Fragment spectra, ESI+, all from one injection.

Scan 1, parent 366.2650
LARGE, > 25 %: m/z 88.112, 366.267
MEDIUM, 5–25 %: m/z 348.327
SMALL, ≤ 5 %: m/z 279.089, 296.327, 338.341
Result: Best ion formula, uncertain: C21H36NO4+. tR 4.4 min.

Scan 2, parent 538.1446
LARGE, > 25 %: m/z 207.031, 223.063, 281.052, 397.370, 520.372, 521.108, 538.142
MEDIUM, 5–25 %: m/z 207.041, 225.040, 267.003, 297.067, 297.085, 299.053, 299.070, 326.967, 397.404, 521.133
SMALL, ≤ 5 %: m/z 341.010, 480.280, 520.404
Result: Reads as siloxane background ion. tR 4.4 min.

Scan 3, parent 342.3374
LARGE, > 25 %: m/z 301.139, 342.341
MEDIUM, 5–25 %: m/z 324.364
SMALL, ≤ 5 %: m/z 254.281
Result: Best ion formula, uncertain: C21H44NO2+. Some main peaks are unassigned, so the spectrum may be mixed. tR 4.3 min.

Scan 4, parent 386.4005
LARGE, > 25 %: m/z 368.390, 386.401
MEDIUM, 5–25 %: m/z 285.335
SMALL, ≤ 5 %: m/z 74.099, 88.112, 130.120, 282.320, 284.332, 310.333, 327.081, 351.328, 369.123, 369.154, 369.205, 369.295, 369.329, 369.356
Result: Ion C24H52NO2+, likely [M+H]+ of C24H51NO2; structure open. This scan alone may not settle the call. tR 4.0 min.

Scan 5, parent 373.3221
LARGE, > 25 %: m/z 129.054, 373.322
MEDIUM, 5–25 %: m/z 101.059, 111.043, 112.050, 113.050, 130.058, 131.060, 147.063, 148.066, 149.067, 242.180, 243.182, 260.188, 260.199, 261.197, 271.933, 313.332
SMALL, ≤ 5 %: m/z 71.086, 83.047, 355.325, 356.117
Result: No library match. No formula scored well. Fragments with one fitting formula: 131.060 C8H7N2+, 112.050 C4H6N3O+, 71.086 C5H11+. tR 4.2 min.

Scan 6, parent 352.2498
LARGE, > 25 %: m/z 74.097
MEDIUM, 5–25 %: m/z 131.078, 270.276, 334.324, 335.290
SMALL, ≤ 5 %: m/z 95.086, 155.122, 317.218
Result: Composition C20H34NO4+; not identified further. This scan alone may not settle the call. tR 4.4 min.

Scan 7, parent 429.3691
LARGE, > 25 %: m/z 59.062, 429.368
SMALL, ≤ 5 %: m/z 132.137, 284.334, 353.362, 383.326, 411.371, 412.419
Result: Best ion formula, uncertain: C24H49N2O4+. Another ion of the same compound would help confirm this. tR 4.2 min.

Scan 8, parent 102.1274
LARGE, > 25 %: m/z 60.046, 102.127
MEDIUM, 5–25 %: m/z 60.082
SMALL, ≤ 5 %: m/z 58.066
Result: Best ion formula, uncertain: C6H16N+. tR 4.3 min.

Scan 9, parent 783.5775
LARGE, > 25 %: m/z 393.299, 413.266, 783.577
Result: Ion C46H80NaO8+, likely [M+Na]+ of C46H80O8; structure open. tR 4.1 min.

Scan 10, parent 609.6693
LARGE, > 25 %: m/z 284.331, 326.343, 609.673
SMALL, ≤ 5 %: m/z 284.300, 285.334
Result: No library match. Candidate ion formulas, none certain: C40H85N2O+ (score 0.18, explains 77%). tR 4.1 min.

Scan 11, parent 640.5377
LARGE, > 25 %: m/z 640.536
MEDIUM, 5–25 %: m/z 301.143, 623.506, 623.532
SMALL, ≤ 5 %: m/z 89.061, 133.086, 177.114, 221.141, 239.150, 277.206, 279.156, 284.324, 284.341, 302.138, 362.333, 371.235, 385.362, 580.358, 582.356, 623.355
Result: Best ion formula, uncertain: C34H74NO9+. This scan alone may not settle the call. tR 4.3 min.

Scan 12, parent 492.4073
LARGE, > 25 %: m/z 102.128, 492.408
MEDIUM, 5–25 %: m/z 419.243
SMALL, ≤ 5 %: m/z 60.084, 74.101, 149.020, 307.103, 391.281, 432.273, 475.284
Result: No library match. Candidate ion formulas, none certain: C30H54NO4+ (score 0.12, explains 33%). Fragments with one fitting formula: 102.128 C6H16N+. tR 4.3 min.

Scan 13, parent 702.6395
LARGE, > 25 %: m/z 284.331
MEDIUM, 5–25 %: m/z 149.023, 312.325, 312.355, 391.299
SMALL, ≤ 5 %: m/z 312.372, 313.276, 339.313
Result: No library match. Candidate ion formulas, none certain: C45H84NO4+ (score 0.40, explains 71%). tR 4.4 min.

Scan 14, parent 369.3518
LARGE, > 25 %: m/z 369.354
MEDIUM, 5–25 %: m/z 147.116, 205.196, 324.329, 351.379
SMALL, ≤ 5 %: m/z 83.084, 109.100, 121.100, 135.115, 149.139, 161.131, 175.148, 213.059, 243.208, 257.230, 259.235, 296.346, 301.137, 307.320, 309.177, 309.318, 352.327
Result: Best ion formula, uncertain: C27H45+. This scan alone may not settle the call. tR 4.0 min.

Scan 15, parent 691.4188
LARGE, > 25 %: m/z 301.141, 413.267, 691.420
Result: Best ion formula, uncertain: C40H60NaO8+. tR 4.3 min.

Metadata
Sample origin: Mus musculus
Sample metadata: time: 16 weeks of age; treatment: high-fat diet plus streptozotocin; strain: C57BL/6; material: dorsal root ganglia
Study: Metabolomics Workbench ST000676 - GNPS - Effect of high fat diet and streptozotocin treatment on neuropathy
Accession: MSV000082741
